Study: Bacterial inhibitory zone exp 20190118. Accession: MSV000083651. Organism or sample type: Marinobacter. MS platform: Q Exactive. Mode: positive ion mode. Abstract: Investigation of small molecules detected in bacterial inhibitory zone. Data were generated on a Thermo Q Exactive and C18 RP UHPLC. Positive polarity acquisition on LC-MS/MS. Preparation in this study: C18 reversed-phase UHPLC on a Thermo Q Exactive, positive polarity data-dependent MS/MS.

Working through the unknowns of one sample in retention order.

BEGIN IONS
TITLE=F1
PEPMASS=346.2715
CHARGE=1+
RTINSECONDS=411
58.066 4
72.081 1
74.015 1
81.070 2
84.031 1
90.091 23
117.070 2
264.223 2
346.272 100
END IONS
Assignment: A weak lead: FA 18:2;O amide of dimethylamine, C20H37NO2, [M+Na]+. Another ion of the same compound would help confirm this.
Annotated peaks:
  346.272 C20H37NNaO2+ (precursor)
  117.070 C9H9+
  90.091 C4H12NO+
  81.070 C6H9+
  72.081 C4H10N+
  58.066 C3H8N+

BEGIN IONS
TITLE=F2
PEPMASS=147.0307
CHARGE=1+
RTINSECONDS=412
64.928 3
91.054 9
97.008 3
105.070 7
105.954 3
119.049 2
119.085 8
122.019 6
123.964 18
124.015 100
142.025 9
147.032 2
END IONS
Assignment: No annotation.

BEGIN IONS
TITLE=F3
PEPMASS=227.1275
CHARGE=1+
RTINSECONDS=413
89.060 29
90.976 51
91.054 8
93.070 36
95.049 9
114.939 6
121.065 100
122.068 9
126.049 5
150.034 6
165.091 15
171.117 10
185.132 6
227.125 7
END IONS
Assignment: Tentatively 2-[2-(2-phenoxyethoxy)ethoxy]ethanol, OCCOCCOCCOc1ccccc1 (C12H18O4, [M+H]+).
Candidates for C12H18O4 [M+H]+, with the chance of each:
  2-[2-(2-phenoxyethoxy)ethoxy]ethanol, OCCOCCOCCOc1ccccc1 62%
  none of these 38%
Annotated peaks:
  227.125 C12H19O4+ (precursor)
  165.091 C10H13O2+ (C2H6O2 lost)
  121.065 C8H9O+ (C4H10O3 lost)
  95.049 C6H7O+ (C6H12O3 lost)
  93.070 C7H9+ (C5H10O4 lost)
  91.054 C7H7+ (C5H12O4 lost)
  89.060 C4H9O2+ (C8H10O2 lost)

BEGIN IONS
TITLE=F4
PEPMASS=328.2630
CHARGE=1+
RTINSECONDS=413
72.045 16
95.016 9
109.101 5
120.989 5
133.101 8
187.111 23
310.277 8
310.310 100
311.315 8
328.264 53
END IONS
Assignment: Low-mass fragments fit 133.101 C10H13+, 109.101 C8H13+, 72.045 C3H6NO+.

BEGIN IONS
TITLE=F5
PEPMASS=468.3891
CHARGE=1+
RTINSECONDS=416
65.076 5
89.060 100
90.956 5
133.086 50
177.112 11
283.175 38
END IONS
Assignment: Ion C24H54NO7+, likely [M+NH4]+ of C24H50O7; structure open. Likely class: Organooxygen compounds.
Candidates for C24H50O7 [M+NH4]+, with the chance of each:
  Hexaethylene glycol monododecyl ether, CCCCCCCCCCCCOCCOCCOCCOCCOCCOCCO 15%
  CCCCCCCCCCC(C)OCCOCCOCCOCCOCCOCCO (in silico) 5%
  CCCCCCCC(CCCC)OCCOCCOCCOCCOCCOCCO 4%
  none of these 76%
Annotated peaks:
  283.175 C12H27O7+ (C12H27N lost)

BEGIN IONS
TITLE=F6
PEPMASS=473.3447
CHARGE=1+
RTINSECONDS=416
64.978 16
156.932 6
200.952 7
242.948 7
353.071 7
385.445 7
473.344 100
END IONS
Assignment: Ion formula C24H50NaO7+; adduct and structure open. Another ion of the same compound would help confirm this.

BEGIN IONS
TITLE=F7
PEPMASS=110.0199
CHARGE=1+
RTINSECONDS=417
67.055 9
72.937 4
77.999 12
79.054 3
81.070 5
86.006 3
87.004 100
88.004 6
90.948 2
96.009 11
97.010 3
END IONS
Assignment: Not annotated.

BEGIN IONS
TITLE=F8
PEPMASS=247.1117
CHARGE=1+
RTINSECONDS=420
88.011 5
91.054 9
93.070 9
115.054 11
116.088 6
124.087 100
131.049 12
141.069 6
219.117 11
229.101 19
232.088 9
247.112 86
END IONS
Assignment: Ion formula C18H15O+; adduct and structure open. This scan alone may not settle the call.

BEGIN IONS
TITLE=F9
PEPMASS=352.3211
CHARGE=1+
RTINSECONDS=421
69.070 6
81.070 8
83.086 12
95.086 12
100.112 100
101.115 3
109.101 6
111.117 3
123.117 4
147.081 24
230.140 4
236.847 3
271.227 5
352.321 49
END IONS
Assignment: Ion C22H42NO2+, likely [M+H]+ of C22H41NO2; structure open.
Annotated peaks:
  352.321 C22H42NO2+ (precursor)
  147.081 C10H11O+
  109.101 C8H13+
  100.112 C6H14N+
  95.086 C7H11+
  83.086 C6H11+
  81.070 C6H9+
  69.070 C5H9+

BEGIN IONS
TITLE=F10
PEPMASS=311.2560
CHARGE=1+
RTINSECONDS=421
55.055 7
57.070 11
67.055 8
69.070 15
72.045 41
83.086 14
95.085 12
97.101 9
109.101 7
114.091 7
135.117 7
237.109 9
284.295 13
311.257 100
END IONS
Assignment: Low-mass fragments fit 135.117 C10H15+, 109.101 C8H13+, 97.101 C7H13+, 95.085 C7H11+, 83.086 C6H11+, 72.045 C3H6NO+, 69.070 C5H9+, 67.055 C5H7+, 57.070 C4H9+.

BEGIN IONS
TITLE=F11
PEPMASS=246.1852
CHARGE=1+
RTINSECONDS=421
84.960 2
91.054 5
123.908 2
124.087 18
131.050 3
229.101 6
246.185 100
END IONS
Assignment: Low-mass fragments fit 91.054 C7H7+.

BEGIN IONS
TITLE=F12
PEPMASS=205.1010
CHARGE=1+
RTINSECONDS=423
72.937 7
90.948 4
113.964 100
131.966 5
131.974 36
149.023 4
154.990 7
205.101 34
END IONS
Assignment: Likely inorganic or metal-containing ion.

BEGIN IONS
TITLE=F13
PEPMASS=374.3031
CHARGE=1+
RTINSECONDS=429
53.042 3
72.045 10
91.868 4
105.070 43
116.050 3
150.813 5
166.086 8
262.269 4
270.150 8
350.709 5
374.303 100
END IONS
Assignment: Best ion formula, uncertain: C22H41NNaO2+. Another ion of the same compound would help confirm this.
Annotated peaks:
  374.303 C22H41NNaO2+ (precursor)
  105.070 C8H9+
  72.045 C3H6NO+

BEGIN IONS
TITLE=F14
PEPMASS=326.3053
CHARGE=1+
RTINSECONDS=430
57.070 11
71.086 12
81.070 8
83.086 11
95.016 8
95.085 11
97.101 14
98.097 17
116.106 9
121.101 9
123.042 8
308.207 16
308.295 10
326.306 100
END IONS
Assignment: Ion C20H40NO2+, likely [M+H]+ of C20H39NO2; structure open.
Annotated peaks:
  326.306 C20H40NO2+ (precursor)
  308.295 C20H38NO+ (H2O lost)
  121.101 C9H13+
  116.106 C6H14NO+
  98.097 C6H12N+
  97.101 C7H13+
  95.085 C7H11+
  83.086 C6H11+
  81.070 C6H9+
  71.086 C5H11+
  57.070 C4H9+

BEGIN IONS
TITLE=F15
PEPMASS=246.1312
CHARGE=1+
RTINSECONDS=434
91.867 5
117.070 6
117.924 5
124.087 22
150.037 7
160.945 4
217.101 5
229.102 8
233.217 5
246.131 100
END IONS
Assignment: Low-mass fragments fit 124.087 C6H10N3+, 117.070 C9H9+.

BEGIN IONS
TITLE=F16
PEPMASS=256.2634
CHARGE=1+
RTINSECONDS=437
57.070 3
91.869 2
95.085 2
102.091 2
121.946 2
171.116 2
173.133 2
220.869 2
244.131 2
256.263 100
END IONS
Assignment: Ion C16H34NO+, likely [M+H]+ of C16H33NO; structure open.

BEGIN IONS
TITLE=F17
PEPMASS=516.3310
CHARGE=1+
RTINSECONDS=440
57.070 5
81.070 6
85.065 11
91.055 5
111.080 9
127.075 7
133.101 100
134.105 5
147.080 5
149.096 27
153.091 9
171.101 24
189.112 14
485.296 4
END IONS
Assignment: Candidate ion formulas, none certain: C30H46NO6+, score 0.66. If C30H46NO6+: assigned ions: 189.112 C9H17O4+, 171.101 C9H15O3+, 153.091 C9H13O2+, 149.096 C10H13O+, 147.080 C10H11O+, 133.101 C10H13+, 127.075 C7H11O2+, 111.080 C7H11O+, 91.055 C7H7+, 85.065 C5H9O+, 81.070 C6H9+, 57.070 C4H9+.

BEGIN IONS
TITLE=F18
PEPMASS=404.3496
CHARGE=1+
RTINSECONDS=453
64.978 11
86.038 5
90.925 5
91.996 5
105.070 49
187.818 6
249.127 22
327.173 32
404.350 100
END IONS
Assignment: Ion formula C24H47NNaO2+; adduct and structure open. Another ion of the same compound would help confirm this.

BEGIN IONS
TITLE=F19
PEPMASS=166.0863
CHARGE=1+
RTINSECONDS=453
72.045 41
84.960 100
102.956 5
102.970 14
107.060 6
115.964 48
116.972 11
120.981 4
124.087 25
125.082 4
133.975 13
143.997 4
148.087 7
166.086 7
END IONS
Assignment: Best ion formula, uncertain: C9H12NO2+. Some main peaks are unassigned, so the spectrum may be mixed.

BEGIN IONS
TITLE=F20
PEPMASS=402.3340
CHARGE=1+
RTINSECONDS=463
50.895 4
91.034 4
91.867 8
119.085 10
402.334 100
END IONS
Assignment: Ion formula C24H45NNaO2+; adduct and structure open. Another ion of the same compound would help confirm this.

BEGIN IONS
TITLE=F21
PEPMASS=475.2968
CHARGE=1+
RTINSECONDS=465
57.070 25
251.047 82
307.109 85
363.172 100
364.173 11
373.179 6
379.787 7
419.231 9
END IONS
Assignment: Tentatively bis(2,4-ditert-butylphenyl) hydrogen phosphate, CC(C)(C)c1ccc(OP(=O)(O)Oc2ccc(C(C)(C)C)cc2C(C)(C)C)c(C(C)(C)C)c1 (C28H43O4P, [M+H]+). Likely class: Organic phosphoric acids and derivatives.
Candidates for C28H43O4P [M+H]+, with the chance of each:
  bis(2,4-ditert-butylphenyl) hydrogen phosphate, CC(C)(C)c1ccc(OP(=O)(O)Oc2ccc(C(C)(C)C)cc2C(C)(C)C)c(C(C)(C)C)c1 58%
  none of these 42%
Annotated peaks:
  363.172 C20H28O4P+ (C8H16 lost)
  307.109 C16H20O4P+ (C12H24 lost)
  251.047 C12H12O4P+
  57.070 C4H9+

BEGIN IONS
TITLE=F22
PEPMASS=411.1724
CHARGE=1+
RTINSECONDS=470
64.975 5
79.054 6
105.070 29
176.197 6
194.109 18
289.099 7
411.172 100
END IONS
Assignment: Best ion formula, uncertain: C24H28O4P+.
Candidates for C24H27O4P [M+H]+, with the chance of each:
  Trixylyl phosphate, Cc1cc(C)cc(OP(=O)(Oc2ccc(C)cc2C)Oc2cccc(C)c2C)c1 19%
  tris(2,4-dimethylphenyl) phosphate, Cc1ccc(OP(=O)(Oc2ccc(C)cc2C)Oc2ccc(C)cc2C)c(C)c1 4%
  none of these 77%
Annotated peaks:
  411.172 C24H28O4P+ (precursor)
  289.099 C16H18O3P+ (C8H10O lost)
  194.109 C15H14+•
  105.070 C8H9+
  79.054 C6H7+

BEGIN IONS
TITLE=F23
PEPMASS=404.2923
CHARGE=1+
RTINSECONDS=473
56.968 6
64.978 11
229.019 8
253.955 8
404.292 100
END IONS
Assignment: Ion formula C26H39NNaO+; adduct and structure open. Another ion of the same compound would help confirm this.

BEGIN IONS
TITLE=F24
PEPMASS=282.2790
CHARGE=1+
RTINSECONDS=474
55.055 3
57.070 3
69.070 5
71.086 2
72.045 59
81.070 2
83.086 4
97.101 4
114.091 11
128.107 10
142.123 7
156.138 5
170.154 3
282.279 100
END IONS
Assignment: A weak lead: FA 16:1 amide of dimethylamine, C18H35NO, [M+H]+.
Annotated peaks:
  282.279 C18H36NO+ (precursor)
  170.154 C10H20NO+ (C8H16 lost)
  156.138 C9H18NO+ (C9H18 lost)
  142.123 C8H16NO+ (C10H20 lost)
  128.107 C7H14NO+ (C11H22 lost)
  114.091 C6H12NO+ (C12H24 lost)
  97.101 C7H13+ (C11H23NO lost)
  83.086 C6H11+ (C12H25NO lost)
  72.045 C3H6NO+
  69.070 C5H9+
  57.070 C4H9+
  55.055 C4H7+

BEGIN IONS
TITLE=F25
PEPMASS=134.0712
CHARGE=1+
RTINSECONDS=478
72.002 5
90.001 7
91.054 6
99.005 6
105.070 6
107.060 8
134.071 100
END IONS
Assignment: Ion C7H8N3+, likely [M+H]+ of C7H7N3; structure open.

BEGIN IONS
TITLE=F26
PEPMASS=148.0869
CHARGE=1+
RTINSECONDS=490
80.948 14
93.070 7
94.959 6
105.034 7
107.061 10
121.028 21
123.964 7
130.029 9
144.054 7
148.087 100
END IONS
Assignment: Ion formula C8H10N3+; adduct and structure open. Possibly formed in the source.

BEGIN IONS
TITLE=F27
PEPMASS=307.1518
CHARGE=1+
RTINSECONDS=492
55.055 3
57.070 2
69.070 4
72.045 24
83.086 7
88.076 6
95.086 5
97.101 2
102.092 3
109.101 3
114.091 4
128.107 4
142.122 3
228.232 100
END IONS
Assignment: Low-mass fragments fit 95.086 C7H11+, 88.076 C4H10NO+, 83.086 C6H11+, 72.045 C3H6NO+.

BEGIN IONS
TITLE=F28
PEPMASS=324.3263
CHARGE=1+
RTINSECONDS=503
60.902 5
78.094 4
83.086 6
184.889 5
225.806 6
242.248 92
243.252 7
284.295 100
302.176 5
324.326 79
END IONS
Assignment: Ion C21H42NO+, likely [M+H]+ of C21H41NO; structure open. This scan alone may not settle the call.
Annotated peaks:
  324.326 C21H42NO+ (precursor)
  284.295 C18H38NO+ (C3H4 lost)
  242.248 C15H32NO+ (C6H10 lost)
  83.086 C6H11+

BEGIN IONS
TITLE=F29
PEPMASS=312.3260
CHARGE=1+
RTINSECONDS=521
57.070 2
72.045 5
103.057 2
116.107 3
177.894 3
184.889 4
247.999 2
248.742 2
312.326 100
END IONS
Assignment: Best ion formula, uncertain: C20H42NO+.
